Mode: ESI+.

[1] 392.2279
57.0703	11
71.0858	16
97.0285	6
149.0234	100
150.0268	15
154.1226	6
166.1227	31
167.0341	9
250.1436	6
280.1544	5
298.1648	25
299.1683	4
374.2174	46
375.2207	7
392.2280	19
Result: Ion formula probably C18H34NO8+. This spectrum alone may not be enough to confirm it. Eluted at 130 s.
Peaks:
  392.2280: C18H34NO8+ precursor
  374.2174: C18H32NO7+ (H2O lost)
  298.1648: C15H24NO5+ (C3H10O3 lost)
  280.1544: C15H22NO4+ (C3H12O4 lost)
  167.0341: C8H7O4+
  166.1227: C10H16NO+
  154.1226: C9H16NO+
  149.0234: C8H5O3+
  97.0285: C5H5O2+
  71.0858: C5H11+
  57.0703: C4H9+

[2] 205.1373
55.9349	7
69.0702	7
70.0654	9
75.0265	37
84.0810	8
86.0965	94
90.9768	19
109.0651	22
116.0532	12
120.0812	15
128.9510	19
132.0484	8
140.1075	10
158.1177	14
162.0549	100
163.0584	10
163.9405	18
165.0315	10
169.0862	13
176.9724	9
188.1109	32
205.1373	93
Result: Composition C9H21N2OS+; not identified further. This scan alone may not settle the call. Eluted at 30 s.

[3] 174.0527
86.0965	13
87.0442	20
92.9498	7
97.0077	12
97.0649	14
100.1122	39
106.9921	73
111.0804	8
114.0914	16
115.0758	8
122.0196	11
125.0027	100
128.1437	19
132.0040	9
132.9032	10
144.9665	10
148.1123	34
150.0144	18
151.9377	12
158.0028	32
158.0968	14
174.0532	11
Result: Composition C8H9NNaO2+; not identified further. This ion alone may not settle the call. Some main peaks are unassigned, so the spectrum may be mixed. Eluted at 45 s.

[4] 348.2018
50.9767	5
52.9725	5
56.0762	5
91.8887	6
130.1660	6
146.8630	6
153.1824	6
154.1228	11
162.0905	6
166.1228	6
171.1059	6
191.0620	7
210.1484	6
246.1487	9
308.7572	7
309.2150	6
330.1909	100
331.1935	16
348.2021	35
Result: Neutral losses: H2O to 330.1909. Candidate ion formulas, none certain: C16H30NO7+ 0.94. If right, neutral C16H29NO7, [M+H]+. If C16H30NO7+: assigned ions: 330.1909 C16H28NO6+, 246.1487 C15H20NO2+, 210.1484 C12H20NO2+, 166.1228 C10H16NO+, 162.0905 C10H12NO+, 154.1228 C9H16NO+. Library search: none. Eluted at 121 s.

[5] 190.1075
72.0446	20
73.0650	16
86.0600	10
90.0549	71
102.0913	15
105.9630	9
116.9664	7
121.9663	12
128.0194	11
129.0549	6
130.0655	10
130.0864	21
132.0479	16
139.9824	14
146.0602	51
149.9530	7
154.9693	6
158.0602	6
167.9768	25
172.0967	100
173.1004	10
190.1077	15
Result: Ion formula probably C8H16NO4+. Eluted at 47 s.
Peaks:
  190.1077: C8H16NO4+ precursor
  172.0967: C8H14NO3+ (H2O lost)
  130.0864: C6H12NO2+ (C2H4O2 lost)
  129.0549: C6H9O3+ (C2H7NO lost)
  102.0913: C5H12NO+ (C3H4O3 lost)
  90.0549: C3H8NO2+ (C5H8O2 lost)
  86.0600: C4H8NO+ (C4H8O3 lost)
  73.0650: C4H9O+ (C4H7NO3 lost)
  72.0446: C3H6NO+ (C5H10O3 lost)

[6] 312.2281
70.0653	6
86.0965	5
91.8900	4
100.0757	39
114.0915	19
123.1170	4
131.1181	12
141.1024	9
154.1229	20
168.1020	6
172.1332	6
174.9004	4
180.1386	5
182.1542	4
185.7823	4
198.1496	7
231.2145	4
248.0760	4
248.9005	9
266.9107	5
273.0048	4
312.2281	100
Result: Ion formula probably C16H30N3O3+. Eluted at 147 s.
Peaks:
  312.2281: C16H30N3O3+ precursor
  198.1496: C11H20NO2+ (C5H10N2O lost)
  182.1542: C11H20NO+ (C5H10N2O2 lost)
  180.1386: C11H18NO+ (C5H12N2O2 lost)
  172.1332: C9H18NO2+ (C7H12N2O lost)
  168.1020: C9H14NO2+ (C7H16N2O lost)
  154.1229: C9H16NO+ (C7H14N2O2 lost)
  141.1024: C7H13N2O+ (C9H17NO2 lost)
  131.1181: C6H15N2O+ (C10H15NO2 lost)
  123.1170: C9H15+ (C7H15N3O3 lost)
  114.0915: C6H12NO+ (C10H18N2O2 lost)
  100.0757: C5H10NO+
  86.0965: C5H12N+
  70.0653: C4H8N+

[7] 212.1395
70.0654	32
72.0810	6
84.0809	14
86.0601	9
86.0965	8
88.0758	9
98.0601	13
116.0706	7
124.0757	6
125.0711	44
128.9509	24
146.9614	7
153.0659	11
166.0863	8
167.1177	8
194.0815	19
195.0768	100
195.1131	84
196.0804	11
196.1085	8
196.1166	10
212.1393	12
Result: Ion formula probably C10H18N3O2+. This ion alone may not settle the call. Eluted at 21 s.
Peaks:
  212.1393: C10H18N3O2+ precursor
  196.1085: C9H14N3O2+ (CH4 lost)
  195.1131: C10H15N2O2+ (NH3 lost)
  167.1177: C9H15N2O+ (CH3NO lost)
  166.0863: C9H12NO2+ (CH6N2 lost)
  153.0659: C7H9N2O2+ (C3H9N lost)
  125.0711: C6H9N2O+ (C4H9NO lost)
  124.0757: C7H10NO+ (C3H8N2O lost)
  116.0706: C5H10NO2+ (C5H8N2 lost)
  98.0601: C5H8NO+ (C5H10N2O lost)
  88.0758: C4H10NO+ (C6H8N2O lost)
  86.0965: C5H12N+ (C5H6N2O2 lost)
  86.0601: C4H8NO+ (C6H10N2O lost)
  84.0809: C5H10N+ (C5H8N2O2 lost)
  72.0810: C4H10N+ (C6H8N2O2 lost)
  70.0654: C4H8N+ (C6H10N2O2 lost)

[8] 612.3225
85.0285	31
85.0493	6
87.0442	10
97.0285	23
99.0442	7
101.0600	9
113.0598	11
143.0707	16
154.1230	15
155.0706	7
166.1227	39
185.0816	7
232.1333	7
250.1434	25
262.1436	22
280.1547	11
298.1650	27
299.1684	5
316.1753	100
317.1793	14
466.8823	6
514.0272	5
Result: Ion C27H50NO14+, likely [M+H]+ of C27H49NO14; structure open. Eluted at 146 s.
Peaks:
  316.1753: C15H26NO6+
  298.1650: C15H24NO5+
  280.1547: C15H22NO4+
  262.1436: C15H20NO3+
  250.1434: C14H20NO3+
  232.1333: C14H18NO2+
  185.0816: C9H13O4+
  166.1227: C10H16NO+
  155.0706: C8H11O3+
  154.1230: C9H16NO+
  143.0707: C7H11O3+
  113.0598: C6H9O2+
  101.0600: C5H9O2+
  99.0442: C5H7O2+
  97.0285: C5H5O2+
  87.0442: C4H7O2+
  85.0285: C4H5O2+

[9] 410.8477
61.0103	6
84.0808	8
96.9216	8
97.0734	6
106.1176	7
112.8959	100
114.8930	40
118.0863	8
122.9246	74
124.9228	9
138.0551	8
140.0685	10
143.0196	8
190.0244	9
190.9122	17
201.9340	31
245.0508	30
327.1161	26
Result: Fragments with one fitting formula: 138.0551 C7H8NO2+, 118.0863 C5H12NO2+, 84.0808 C5H10N+. Formula: undetermined. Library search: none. Eluted at 15 s.

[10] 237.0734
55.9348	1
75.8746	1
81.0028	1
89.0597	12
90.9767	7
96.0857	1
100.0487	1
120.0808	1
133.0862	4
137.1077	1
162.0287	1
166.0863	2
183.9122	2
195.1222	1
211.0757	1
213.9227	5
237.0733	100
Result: Ion formula probably C10H14NaO5+. This ion alone may not settle the call. Eluted at 58 s.
Peaks:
  237.0733: C10H14NaO5+ precursor
  133.0862: C6H13O3+ (C4HNaO2 lost)
  89.0597: C4H9O2+ (C6H5NaO3 lost)

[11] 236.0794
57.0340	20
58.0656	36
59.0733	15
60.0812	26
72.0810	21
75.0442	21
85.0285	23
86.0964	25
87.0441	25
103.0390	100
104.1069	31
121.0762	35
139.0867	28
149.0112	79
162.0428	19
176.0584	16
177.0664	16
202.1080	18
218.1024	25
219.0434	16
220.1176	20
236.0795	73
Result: Composition C9H15KN3O2+; not identified further. This ion alone may not settle the call. Eluted at 15 s.
Peaks:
  236.0795: C9H15KN3O2+ precursor
  176.0584: C7H11KN3+ (C2H4O2 lost)
  162.0428: C6H9KN3+ (C3H6O2 lost)
  149.0112: C5H6KN2O+ (C4H9NO lost)
  139.0867: C7H11N2O+ (C2H4KNO lost)
  121.0762: C7H9N2+ (C2H6KNO2 lost)
  104.1069: C5H14NO+ (C4HKN2O lost)
  87.0441: C4H7O2+ (C5H8KN3 lost)
  86.0964: C5H12N+ (C4H3KN2O2 lost)
  85.0285: C4H5O2+ (C5H10KN3 lost)
  75.0442: C3H7O2+ (C6H8KN3 lost)
  72.0810: C4H10N+ (C5H5KN2O2 lost)
  60.0812: C3H10N+ (C6H5KN2O2 lost)
  58.0656: C3H8N+ (C6H7KN2O2 lost)
  57.0340: C3H5O+ (C6H10KN3O lost)

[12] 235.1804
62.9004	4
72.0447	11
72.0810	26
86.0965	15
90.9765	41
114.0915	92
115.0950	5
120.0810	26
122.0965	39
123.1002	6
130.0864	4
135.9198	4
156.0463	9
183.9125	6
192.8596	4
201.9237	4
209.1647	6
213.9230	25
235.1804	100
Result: Ion C14H23N2O+, likely [M+H]+ of C14H22N2O; structure open. Eluted at 34 s.
Peaks:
  235.1804: C14H23N2O+ precursor
  209.1647: C12H21N2O+ (C2H2 lost)
  122.0965: C8H12N+ (C6H11NO lost)
  120.0810: C8H10N+ (C6H13NO lost)
  114.0915: C6H12NO+ (C8H11N lost)
  86.0965: C5H12N+ (C9H11NO lost)
  72.0810: C4H10N+ (C10H13NO lost)
  72.0447: C3H6NO+ (C11H17N lost)

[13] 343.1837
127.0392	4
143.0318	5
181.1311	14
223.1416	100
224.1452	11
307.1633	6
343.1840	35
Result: Ion formula probably C14H28N2NaO6+. Eluted at 22 s.
Peaks:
  343.1840: C14H28N2NaO6+ precursor
  223.1416: C10H20N2NaO2+ (C4H8O4 lost)
  181.1311: C8H18N2NaO+ (C6H10O5 lost)
  143.0318: C4H8NaO4+
  127.0392: C6H7O3+

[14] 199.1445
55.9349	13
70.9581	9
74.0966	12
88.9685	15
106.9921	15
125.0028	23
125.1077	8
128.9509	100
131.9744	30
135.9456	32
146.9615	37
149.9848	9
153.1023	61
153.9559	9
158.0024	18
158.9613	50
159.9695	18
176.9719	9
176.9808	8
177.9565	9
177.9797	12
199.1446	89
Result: Ion formula probably C10H19N2O2+. This ion alone may not settle the call. Some main peaks are unassigned, so the spectrum may be mixed. Eluted at 56 s.

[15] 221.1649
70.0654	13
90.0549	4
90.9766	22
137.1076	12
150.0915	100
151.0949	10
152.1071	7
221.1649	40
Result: Ion C13H21N2O+, likely [M+H]+ of C13H20N2O; structure open. Eluted at 33 s.
Peaks:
  221.1649: C13H21N2O+ precursor
  152.1071: C9H14NO+ (C4H7N lost)
  150.0915: C9H12NO+ (C4H9N lost)
  137.1076: C8H13N2+ (C5H8O lost)
  70.0654: C4H8N+ (C9H13NO lost)
Candidates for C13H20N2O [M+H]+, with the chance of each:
  5-methyl-1-(4-pyrrolidin-1-ylbut-2-ynyl)pyrrolidin-2-one, CC1CCC(=O)N1CC#CCN1CCCC1, p=29%
  2-(4-methoxyphenyl)-2-pyrrolidin-1-ylethanamine, COc1ccc(C(CN)N2CCCC2)cc1, p=4%
  CC(=O)N1CCCC1C#CCN1CCCC1, p=3%
  none of these, p=64%

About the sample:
Organism: Homo sapiens
Instrument: Q Exactive
Study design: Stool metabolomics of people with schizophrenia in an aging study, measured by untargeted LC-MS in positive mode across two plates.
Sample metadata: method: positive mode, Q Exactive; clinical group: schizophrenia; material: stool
Title: Schizophrenia and aging study
Tags: Metabolomics, Stool, LC/MS
